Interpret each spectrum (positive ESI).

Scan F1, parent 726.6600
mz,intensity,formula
102.1279,100,
537.4873,68,C34H65O4+
509.4526,63,
228.9717,44,
425.3630,34,C26H49O4+
145.8584,25,
267.7694,25,
ID: Composition C44H88NO6+; not identified further. Class: Glycerolipids. This scan alone may not settle the call. Retention 692 s. CE 23.

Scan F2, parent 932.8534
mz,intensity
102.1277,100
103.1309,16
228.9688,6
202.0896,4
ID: Tentative composition C59H112NO6+. The selected precursor is its M+2 isotope peak. Retention 695 s. CE 23.

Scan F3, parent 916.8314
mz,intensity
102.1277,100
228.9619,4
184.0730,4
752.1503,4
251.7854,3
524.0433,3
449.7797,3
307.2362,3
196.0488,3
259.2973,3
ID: Tentative composition C58H110NO6+. Retention 692 s. CE 23.

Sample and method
Organism or sample type: Homo sapiens
MS platform: Thermo Orbitrap Exploris 240
Preparation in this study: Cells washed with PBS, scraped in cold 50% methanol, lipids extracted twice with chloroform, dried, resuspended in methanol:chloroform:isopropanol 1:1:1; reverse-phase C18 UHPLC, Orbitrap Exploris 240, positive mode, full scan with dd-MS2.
Material: cultured fibroblast cells
Treatment: HCMV infection (TB40/E-GFP)
Time: 72 hours post infection
Strain: HFF-hTERT fibroblasts
Sample: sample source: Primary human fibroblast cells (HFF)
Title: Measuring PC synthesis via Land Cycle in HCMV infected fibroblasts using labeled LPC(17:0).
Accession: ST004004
